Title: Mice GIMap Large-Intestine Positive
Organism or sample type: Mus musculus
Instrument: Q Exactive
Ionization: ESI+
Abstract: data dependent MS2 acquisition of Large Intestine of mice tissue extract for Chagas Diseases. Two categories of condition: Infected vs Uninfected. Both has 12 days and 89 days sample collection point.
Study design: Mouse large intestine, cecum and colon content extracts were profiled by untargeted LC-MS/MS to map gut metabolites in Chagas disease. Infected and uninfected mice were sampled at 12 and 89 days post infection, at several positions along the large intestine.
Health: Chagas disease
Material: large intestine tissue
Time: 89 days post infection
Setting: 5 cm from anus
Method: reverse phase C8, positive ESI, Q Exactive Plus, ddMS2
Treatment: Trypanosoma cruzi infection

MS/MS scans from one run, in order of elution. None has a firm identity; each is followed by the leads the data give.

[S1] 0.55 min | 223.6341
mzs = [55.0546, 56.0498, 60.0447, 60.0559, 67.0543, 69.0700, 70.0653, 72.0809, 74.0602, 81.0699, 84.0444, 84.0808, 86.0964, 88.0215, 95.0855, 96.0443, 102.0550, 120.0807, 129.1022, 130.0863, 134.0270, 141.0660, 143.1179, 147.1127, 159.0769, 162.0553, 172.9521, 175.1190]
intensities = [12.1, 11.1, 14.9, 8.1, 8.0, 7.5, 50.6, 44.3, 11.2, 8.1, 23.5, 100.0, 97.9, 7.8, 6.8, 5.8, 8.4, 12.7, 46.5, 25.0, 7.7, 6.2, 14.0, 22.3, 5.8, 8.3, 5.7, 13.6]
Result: No confident match or formula.

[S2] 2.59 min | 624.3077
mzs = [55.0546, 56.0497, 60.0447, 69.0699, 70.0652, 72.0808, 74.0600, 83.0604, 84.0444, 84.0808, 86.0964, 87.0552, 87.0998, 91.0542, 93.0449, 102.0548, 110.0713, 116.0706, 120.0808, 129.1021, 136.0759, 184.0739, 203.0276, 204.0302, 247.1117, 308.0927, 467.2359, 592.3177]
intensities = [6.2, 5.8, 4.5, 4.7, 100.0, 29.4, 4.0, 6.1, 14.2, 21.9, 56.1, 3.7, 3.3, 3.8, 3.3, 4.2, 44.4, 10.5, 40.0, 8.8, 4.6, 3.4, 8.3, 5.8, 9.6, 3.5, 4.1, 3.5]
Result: Candidate ion formulas, none certain: C25H46N5O13+ (score 0.10, explains 100%). Small ions: 129.1021 C6H13N2O+, 120.0808 C8H10N+, 116.0706 C5H10NO2+, 110.0713 C5H8N3+, 86.0964 C5H12N+, 84.0808 C5H10N+, 84.0444 C4H6NO+, 83.0604 C4H7N2+, 72.0808 C4H10N+, 70.0652 C4H8N+, 56.0497 C3H6N+, 55.0546 C4H7+.

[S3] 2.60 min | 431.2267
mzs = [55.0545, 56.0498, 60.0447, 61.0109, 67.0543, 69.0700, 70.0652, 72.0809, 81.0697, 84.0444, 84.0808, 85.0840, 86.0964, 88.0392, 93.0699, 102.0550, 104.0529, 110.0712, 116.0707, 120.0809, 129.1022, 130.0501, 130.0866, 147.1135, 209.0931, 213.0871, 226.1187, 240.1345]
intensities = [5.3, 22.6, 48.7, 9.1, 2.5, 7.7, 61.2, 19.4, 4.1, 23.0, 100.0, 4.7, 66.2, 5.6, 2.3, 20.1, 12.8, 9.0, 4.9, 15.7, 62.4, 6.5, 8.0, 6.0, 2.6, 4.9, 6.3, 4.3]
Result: Small ions: 130.0866 C6H12NO2+, 130.0501 C5H8NO3+, 129.1022 C6H13N2O+, 120.0809 C8H10N+, 110.0712 C5H8N3+, 102.0550 C4H8NO2+, 88.0392 C3H6NO2+, 86.0964 C5H12N+, 84.0808 C5H10N+, 84.0444 C4H6NO+, 72.0809 C4H10N+, 70.0652 C4H8N+, 69.0700 C5H9+, 60.0447 C2H6NO+, 56.0498 C3H6N+, 55.0545 C4H7+.

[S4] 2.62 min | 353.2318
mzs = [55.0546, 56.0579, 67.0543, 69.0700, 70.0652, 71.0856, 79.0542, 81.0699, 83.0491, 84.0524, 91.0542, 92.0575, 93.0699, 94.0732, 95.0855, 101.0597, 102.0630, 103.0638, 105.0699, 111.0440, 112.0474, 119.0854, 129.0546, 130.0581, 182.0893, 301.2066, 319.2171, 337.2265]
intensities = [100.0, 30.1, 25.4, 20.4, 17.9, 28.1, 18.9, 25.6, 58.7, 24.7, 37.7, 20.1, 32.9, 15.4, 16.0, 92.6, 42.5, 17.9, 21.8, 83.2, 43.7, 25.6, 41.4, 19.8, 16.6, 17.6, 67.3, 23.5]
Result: Small ions: 129.0546 C6H9O3+, 119.0854 C9H11+, 111.0440 C6H7O2+, 105.0699 C8H9+, 101.0597 C5H9O2+, 95.0855 C7H11+, 93.0699 C7H9+, 91.0542 C7H7+, 83.0491 C5H7O+, 81.0699 C6H9+, 79.0542 C6H7+, 71.0856 C5H11+, 70.0652 C4H8N+, 69.0700 C5H9+, 67.0543 C5H7+, 55.0546 C4H7+.

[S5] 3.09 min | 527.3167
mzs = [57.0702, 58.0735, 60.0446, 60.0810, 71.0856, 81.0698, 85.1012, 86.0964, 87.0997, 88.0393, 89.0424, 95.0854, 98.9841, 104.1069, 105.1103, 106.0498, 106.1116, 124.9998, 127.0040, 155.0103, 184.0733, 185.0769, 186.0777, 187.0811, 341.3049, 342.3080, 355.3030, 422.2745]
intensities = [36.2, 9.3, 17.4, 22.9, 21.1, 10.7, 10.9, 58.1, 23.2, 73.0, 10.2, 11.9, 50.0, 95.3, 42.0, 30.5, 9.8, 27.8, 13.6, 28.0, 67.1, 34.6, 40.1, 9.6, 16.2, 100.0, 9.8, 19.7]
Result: Composition C24H49NO9P+; not identified further. The selected precursor is its M+1 isotope peak.

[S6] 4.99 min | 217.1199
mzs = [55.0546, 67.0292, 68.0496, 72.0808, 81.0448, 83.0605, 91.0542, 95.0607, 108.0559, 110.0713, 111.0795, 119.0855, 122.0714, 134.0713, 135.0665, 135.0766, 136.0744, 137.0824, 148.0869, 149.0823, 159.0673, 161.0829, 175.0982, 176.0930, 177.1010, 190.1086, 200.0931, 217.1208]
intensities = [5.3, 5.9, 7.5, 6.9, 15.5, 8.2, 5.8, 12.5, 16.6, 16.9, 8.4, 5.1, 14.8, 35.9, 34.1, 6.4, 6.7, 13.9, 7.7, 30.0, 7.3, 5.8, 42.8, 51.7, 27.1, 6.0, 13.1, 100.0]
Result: Tentative composition C10H13N6+.
Peak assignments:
  55.0546 C4H7+
  67.0292 C3H3N2+
  68.0496 C4H6N+
  72.0808 C4H10N+
  81.0448 C4H5N2+
  83.0605 C4H7N2+
  95.0607 C5H7N2+
  108.0559 C5H6N3+
  110.0713 C5H8N3+
  122.0714 C6H8N3+ loss of C4H5N3
  134.0713 C7H8N3+ loss of C3H5N3
  135.0665 C6H7N4+ loss of C4H6N2
  137.0824 C6H9N4+ loss of C4H4N2
  148.0869 C8H10N3+ loss of C2H3N3
  149.0823 C7H9N4+ loss of C3H4N2
  159.0673 C8H7N4+ loss of C2H6N2
  161.0829 C8H9N4+ loss of C2H4N2
  175.0982 C9H11N4+ loss of CH2N2
  176.0930 C8H10N5+ loss of C2H3N
  177.1010 C8H11N5+•
  190.1086 C9H12N5+ loss of HCN
  200.0931 C10H10N5+ loss of NH3
  217.1208 C10H13N6+ (precursor)

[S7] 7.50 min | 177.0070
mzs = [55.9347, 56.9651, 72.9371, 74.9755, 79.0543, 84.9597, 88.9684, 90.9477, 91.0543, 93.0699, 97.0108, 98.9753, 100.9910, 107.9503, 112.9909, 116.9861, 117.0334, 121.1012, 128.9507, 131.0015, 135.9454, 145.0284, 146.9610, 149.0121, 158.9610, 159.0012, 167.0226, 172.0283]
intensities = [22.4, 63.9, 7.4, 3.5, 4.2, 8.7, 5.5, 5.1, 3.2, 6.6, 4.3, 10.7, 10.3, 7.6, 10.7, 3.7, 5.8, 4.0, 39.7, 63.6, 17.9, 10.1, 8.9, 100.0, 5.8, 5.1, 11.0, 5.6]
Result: Reads as inorganic or metal-containing ion.
